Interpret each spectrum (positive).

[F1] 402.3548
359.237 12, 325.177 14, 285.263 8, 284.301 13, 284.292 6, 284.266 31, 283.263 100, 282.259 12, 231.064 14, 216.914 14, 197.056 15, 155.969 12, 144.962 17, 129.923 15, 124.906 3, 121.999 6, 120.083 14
Ion formula probably C23H48NO4+. A better scan would help confirm this. Some main peaks are unassigned, so the spectrum may be mixed. Retention time: 352 s.

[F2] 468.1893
468.190 13 <precursor>, 451.178 8, 423.171 11 <C27H23N2O3+ (loss of CH3NO)>, 411.289 7, 352.140 9, 351.134 21 <C20H19N2O4+ (loss of C8H7N)>, 334.129 12, 333.124 52 <C20H17N2O3+ (loss of C8H9NO)>, 332.120 7 <C23H14N3+ (loss of C5H12O4)>, 319.111 11, 319.104 6, 319.093 7, 318.100 27, 304.078 6, 303.109 30, 303.073 15, 302.104 100, 302.017 6, 301.098 43 <C19H13N2O2+ (loss of C9H13NO2)>, 289.097 10 <C18H13N2O2+ (loss of C10H13NO2)>, 288.085 15, 287.081 36 <C18H11N2O2+ (loss of C10H15NO2)>, 275.081 17 <C17H11N2O2+ (loss of C11H15NO2)>, 274.107 14 <C15H16NO4+ (loss of C13H10N2)>, 273.152 8, 273.101 17 <C18H13N2O+ (loss of C10H13NO3)>, 271.092 10, 259.092 22, 258.075 7 <C14H12NO4+>, 232.061 7 <C12H10NO4+>, 168.045 7 <C11H6NO+>, 160.982 7, 157.052 7 <C7H9O4+>, 151.078 11, 139.041 6 <C7H7O3+>, 125.069 7
[M+H]+ of C28H25N3O4; best candidate, uncertain: COc1cc(-c2nc(C(=O)NCc3ccccc3)cc3c2[nH]c2ccccc23)cc(OC)c1OC. Likely class: Harmala alkaloids. Estimated probability 0.57. Retention time: 353 s.
Ranked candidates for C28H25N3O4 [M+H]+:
0.57 COc1cc(-c2nc(C(=O)NCc3ccccc3)cc3c2[nH]c2ccccc23)cc(OC)c1OC
0.43 other

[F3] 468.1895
468.195 4 <precursor>, 423.169 2, 367.115 2, 352.139 3, 351.136 10, 334.127 9, 333.125 33, 319.102 3, 318.101 19 <C22H12N3+ (loss of C6H14O4)>, 317.093 3, 304.111 3, 304.075 2, 303.109 25, 302.107 100, 301.100 23, 300.090 8, 290.104 2, 289.099 5, 288.088 8, 287.083 27 <C18H11N2O2+ (loss of C10H15NO2)>, 275.084 4, 274.110 4 <C15H16NO4+ (loss of C13H10N2)>, 273.103 12 <C18H13N2O+ (loss of C10H13NO3)>, 272.096 4, 271.087 4 <C18H11N2O+ (loss of C10H15NO3)>, 259.087 8 <C17H11N2O+>, 243.094 3
[M+H]+ of C28H25N3O4; best candidate, uncertain: COc1cc(-c2nc(C(=O)NCc3ccccc3)cc3c2[nH]c2ccccc23)cc(OC)c1OC. Likely class: Harmala alkaloids. Estimated probability 0.59. Retention time: 355 s.
Ranked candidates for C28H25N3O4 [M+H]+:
0.59 COc1cc(-c2nc(C(=O)NCc3ccccc3)cc3c2[nH]c2ccccc23)cc(OC)c1OC
0.41 other

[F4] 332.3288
332.333 17 <precursor>, 302.326 11, 263.105 8, 251.255 9, 241.258 3, 240.269 100 <C16H34N+ (loss of C7H8)>, 236.996 11, 171.119 9
[M]+ of C23H42N; a weak lead is Benzyl-dimethyl-tetradecylammonium, CCCCCCCCCCCCCC[N+](C)(C)Cc1ccccc1 or something close to it. Likely class: Benzene and substituted derivatives. Estimated probability 0.65. Retention time: 359 s.
Ranked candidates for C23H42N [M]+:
0.65 Benzyl-dimethyl-tetradecylammonium, CCCCCCCCCCCCCC[N+](C)(C)Cc1ccccc1
0.35 other

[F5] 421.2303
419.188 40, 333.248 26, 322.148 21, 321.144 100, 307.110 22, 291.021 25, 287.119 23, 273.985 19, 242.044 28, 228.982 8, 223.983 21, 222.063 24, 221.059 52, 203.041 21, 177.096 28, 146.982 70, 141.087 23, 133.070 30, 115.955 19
Likely Tri(butoxyethyl)phosphate, CCCCOCCOP(=O)(OCCOCCCC)OCCOCCCC (C18H39O7P, [M+Na]+). Retention time: 365 s.

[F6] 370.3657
368.420 6, 327.197 8, 326.331 8, 325.321 7, 324.323 17, 313.149 5, 301.012 5, 269.256 6, 268.277 7, 241.150 6, 238.250 8, 204.189 8, 202.183 19 <C11H24NO2+ (loss of C12H24)>, 190.002 7, 185.045 4, 161.126 7, 150.056 5, 145.116 8, 144.163 7, 144.099 6, 143.165 12, 142.160 100 <C9H20N+>, 130.073 9, 129.069 12, 114.937 9, 106.074 6, 102.117 10, 101.115 9, 100.113 50 <C6H14N+>, 97.102 10 <C7H13+>, 95.991 6
Ion formula probably C23H48NO2+. Estimated probability 0.60. Retention time: 365 s.

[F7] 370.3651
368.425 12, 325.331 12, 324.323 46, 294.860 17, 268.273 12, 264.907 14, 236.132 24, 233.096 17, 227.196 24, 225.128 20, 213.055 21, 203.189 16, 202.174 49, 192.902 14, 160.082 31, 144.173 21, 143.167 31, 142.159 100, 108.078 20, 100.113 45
Ion formula probably C23H48NO2+. A better scan would help confirm this. Some main peaks are unassigned, so the spectrum may be mixed. Retention time: 368 s.

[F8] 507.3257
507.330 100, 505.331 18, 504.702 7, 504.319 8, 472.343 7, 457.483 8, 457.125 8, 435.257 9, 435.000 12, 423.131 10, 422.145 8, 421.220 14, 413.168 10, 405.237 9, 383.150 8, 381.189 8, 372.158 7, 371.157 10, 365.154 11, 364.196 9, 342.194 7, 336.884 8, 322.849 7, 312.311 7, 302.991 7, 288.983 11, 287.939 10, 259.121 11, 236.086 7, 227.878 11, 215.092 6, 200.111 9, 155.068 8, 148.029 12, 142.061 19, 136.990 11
Ion formula probably C29H47O7+. A better scan would help confirm this. Retention time: 379 s.

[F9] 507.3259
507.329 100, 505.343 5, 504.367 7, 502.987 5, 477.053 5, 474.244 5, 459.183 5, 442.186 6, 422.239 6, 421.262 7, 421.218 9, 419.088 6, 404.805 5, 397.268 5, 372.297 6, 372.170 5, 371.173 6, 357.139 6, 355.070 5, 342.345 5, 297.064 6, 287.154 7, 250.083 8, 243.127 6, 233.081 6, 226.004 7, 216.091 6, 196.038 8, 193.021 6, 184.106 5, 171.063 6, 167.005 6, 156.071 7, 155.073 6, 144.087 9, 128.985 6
Ion formula probably C29H47O7+. A better scan would help confirm this. Retention time: 380 s.

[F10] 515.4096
513.310 12, 512.332 9, 492.989 8, 441.152 6, 430.388 9, 430.053 7, 423.274 6, 386.934 6, 383.162 4, 381.951 8, 373.165 10, 363.000 10, 352.098 9, 329.209 8, 324.033 5, 321.326 4, 293.194 5, 280.893 8, 265.117 9, 220.068 3, 182.992 9, 161.023 12, 145.010 10, 143.017 100 <C6H7O2S+>, 140.991 11, 137.072 8, 135.022 9, 133.030 22, 117.012 8, 116.034 8, 115.125 3, 115.022 51 <C5H7OS+>, 107.973 10, 104.999 39
Ion formula probably C30H59O4S+. Estimated probability 0.69. Retention time: 382 s.

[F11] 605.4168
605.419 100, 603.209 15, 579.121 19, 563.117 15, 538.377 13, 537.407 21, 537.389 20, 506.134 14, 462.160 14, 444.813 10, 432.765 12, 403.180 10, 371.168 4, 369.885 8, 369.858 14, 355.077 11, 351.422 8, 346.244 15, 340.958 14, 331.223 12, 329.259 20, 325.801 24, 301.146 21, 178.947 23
Ion formula probably C30H62NaO10+. Another ion of the same compound would help confirm this. Some main peaks are unassigned, so the spectrum may be mixed. Retention time: 384 s.

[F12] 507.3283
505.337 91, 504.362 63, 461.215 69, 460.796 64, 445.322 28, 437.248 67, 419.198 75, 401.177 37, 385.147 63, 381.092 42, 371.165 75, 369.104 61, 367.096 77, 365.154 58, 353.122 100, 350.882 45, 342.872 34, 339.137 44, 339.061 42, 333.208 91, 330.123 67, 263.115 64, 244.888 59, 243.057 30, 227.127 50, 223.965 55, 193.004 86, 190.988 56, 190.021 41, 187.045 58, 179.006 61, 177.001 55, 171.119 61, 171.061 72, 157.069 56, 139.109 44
Ion formula probably C29H47O7+. A better scan would help confirm this. Some main peaks are unassigned, so the spectrum may be mixed. Retention time: 385 s.

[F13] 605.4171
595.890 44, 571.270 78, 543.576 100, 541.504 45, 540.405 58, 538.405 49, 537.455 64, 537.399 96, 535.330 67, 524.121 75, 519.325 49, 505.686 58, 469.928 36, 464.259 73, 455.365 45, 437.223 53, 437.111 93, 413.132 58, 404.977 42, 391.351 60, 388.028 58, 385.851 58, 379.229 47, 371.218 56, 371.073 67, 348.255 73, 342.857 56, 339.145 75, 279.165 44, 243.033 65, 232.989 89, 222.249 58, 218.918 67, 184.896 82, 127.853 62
Ion formula probably C30H62NaO10+. Another ion of the same compound would help confirm this. Retention time: 388 s.

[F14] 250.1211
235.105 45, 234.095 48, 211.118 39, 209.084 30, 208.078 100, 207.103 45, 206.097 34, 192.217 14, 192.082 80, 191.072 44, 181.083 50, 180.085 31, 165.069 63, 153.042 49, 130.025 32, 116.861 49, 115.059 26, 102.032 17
Ranked ion formulas (unconfirmed): C17H16NO+ 0.79. If right, neutral C17H15NO, [M+H]+. Under C17H16NO+: main product ions: 234.095 C16H12NO+, 208.078 C14H10NO+, 206.097 C15H12N+, 192.082 C14H10N+, 165.069 C13H9+, 102.032 C7H4N+. Retention time: 392 s.

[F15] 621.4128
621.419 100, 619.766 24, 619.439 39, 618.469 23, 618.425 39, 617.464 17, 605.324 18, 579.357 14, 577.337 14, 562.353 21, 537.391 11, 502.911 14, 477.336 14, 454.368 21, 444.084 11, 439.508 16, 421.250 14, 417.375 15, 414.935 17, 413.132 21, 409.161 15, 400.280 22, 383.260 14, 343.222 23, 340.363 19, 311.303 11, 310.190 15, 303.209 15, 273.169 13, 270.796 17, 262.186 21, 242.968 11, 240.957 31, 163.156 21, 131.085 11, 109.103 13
By mass alone: 163.156 C6H19N4O+, 109.103 C8H13+. Retention time: 445 s.

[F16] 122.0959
122.097 39 <precursor>, 108.982 21, 108.076 30, 107.072 83, 107.046 39, 106.067 100 <C7H8N+ (loss of CH4)>
[M+H]+ of C8H11N; best candidate, uncertain: N,N-Dimethylaniline, CN(C)c1ccccc1. Estimated probability 0.53. Retention time: 467 s.
Ranked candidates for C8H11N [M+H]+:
0.53 N,N-Dimethylaniline, CN(C)c1ccccc1
0.47 other

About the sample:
MS platform: maXis
Preparation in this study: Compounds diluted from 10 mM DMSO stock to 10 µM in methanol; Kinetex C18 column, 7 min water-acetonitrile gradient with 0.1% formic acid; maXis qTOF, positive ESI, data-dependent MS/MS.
Run type: standard
Material: natural product library compound MLS000697739
Method: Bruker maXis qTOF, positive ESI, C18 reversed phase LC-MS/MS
Study: NIH Natural Products Library
Accession: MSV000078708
